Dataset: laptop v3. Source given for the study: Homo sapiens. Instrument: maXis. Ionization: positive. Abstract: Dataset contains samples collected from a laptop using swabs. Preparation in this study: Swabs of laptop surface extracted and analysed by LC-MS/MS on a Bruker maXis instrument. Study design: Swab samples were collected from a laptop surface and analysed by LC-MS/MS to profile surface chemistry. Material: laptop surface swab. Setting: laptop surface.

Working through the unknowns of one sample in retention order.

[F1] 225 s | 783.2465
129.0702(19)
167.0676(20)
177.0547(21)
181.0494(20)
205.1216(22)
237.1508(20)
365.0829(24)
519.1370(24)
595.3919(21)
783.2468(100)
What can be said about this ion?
Ion C37H44NaO17+, likely [M+Na]+ of C37H44O17; structure open. This ion alone may not settle the call.
Annotated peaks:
- 129.0702: C10H9+
- 167.0676: C7H12NaO3+
- 177.0547: C10H9O3+
- 181.0494: C9H9O4+
- 205.1216: C13H17O2+
- 519.1370: C21H27O15+
- 783.2468: precursor

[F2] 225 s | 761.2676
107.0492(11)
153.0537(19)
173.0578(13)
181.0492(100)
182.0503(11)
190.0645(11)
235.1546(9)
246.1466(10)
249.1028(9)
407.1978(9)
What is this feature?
Ion C37H45O17+, likely [M+H]+ of C37H44O17; structure open. This scan alone may not settle the call.
Annotated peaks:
- 107.0492: C7H7O+
- 153.0537: C8H9O3+
- 181.0492: C9H9O4+
- 235.1546: C11H23O5+
- 407.1978: C29H27O2+
Chance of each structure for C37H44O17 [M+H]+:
- 0.18 COc1cc(C(=O)OCC2OC(Oc3c(OC)cc(C4OCC5C(c6cc(OC)c(O)c(OC)c6)OCC45)cc3OC)C(O)C(O)C2O)cc(OC)c1O (in silico)
- 0.82 other

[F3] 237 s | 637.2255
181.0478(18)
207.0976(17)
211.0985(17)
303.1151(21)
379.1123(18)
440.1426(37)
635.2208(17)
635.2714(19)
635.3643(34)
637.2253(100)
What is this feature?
Ion formula probably C32H38NaO12+. This scan alone may not settle the call.

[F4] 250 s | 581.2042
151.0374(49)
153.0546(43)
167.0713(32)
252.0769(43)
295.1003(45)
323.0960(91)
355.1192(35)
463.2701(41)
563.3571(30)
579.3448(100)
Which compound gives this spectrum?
Unknown.

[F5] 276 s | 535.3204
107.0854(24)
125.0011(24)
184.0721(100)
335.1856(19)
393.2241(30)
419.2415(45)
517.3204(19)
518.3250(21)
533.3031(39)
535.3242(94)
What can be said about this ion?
Small ions: 107.0854 C8H11+.

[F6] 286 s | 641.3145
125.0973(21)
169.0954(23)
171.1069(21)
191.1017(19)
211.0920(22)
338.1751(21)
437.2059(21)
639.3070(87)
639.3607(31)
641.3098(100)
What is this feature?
No confident match or formula.

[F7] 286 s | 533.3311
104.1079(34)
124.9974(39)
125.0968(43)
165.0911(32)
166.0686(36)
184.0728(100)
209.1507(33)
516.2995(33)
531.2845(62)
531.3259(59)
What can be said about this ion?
Small ions: 125.0968 C8H13O+, 104.1079 C5H14NO+.

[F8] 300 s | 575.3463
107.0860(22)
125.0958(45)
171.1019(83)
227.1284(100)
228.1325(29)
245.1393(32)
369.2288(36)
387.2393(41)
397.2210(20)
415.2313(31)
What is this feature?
Ion formula probably C29H51O11+.
Annotated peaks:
- 107.0860: C8H11+
- 125.0958: C8H13O+
- 171.1019: C9H15O3+
- 227.1284: C12H19O4+
- 245.1393: C12H21O5+
- 369.2288: C20H33O6+
- 387.2393: C20H35O7+ (C9H16O4 lost)
- 397.2210: C21H33O7+ (C8H18O4 lost)
- 415.2313: C21H35O8+ (C8H16O3 lost)

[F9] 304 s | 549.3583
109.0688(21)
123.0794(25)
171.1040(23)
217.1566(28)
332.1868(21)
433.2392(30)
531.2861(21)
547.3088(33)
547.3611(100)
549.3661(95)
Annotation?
Unknown.

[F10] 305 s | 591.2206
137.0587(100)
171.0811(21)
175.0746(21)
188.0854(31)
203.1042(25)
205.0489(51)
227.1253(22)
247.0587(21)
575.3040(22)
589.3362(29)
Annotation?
Ion formula probably C31H36NaO10+.
Annotated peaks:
- 137.0587: C8H9O2+
- 171.0811: C12H11O+
- 175.0746: C11H11O2+
- 203.1042: C11H16NaO2+
- 205.0489: C11H9O4+
- 227.1253: C10H20NaO4+

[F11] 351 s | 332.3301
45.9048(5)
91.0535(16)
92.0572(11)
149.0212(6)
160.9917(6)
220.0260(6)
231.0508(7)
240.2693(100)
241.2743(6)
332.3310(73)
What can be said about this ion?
Tentatively Benzyl-dimethyl-tetradecylammonium, CCCCCCCCCCCCCC[N+](C)(C)Cc1ccccc1 or a related isomer (C23H42N, [M]+). This scan alone may not settle the call.
Annotated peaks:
- 91.0535: C7H7+
- 240.2693: C16H34N+ (C7H8 lost)
- 332.3310: precursor
Chance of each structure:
- 0.57 Benzyl-dimethyl-tetradecylammonium, CCCCCCCCCCCCCC[N+](C)(C)Cc1ccccc1 as [M]+
- 0.04 N-benzylhexadecan-1-amine, CCCCCCCCCCCCCCCCNCc1ccccc1 as [M+H]+
- 0.04 Piptamine(antibiotic), CCCCCCCCCCCCCCCN(C)Cc1ccccc1 as [M+H]+
- 0.35 other

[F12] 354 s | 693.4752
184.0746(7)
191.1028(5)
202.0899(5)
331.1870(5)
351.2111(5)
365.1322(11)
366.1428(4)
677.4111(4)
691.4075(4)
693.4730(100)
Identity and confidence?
Unknown.

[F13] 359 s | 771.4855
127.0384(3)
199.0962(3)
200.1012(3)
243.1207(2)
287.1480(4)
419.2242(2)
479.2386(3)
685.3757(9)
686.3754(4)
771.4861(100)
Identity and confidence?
Ion formula probably C39H72NaO13+.
Annotated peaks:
- 127.0384: C6H7O3+
- 199.0962: C10H15O4+
- 243.1207: C10H20NaO5+
- 685.3757: C33H58NaO13+ (C6H14 lost)
- 771.4861: precursor
Chance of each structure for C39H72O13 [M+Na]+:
- 0.20 CCCCCCCCCc1ccc(OCCOCCOCCOCCOCCOCCOCCOCCOCCOCCOCCOCCO)cc1
- 0.80 other

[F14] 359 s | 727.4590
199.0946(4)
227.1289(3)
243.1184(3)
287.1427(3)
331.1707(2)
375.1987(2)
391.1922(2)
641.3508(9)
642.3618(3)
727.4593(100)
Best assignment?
Ion formula probably C39H67O12+. This scan alone may not settle the call.

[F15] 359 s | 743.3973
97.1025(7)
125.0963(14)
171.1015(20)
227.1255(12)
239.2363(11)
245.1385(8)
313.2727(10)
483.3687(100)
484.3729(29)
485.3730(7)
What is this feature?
A weak lead: PI 25:1;O2, C34H63O15P, [M+H]+.
Annotated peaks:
- 125.0963: C8H13O+
- 171.1015: C9H15O3+
- 239.2363: C16H31O+
- 245.1385: C12H21O5+
- 313.2727: C19H37O3+
- 483.3687: C28H51O6+
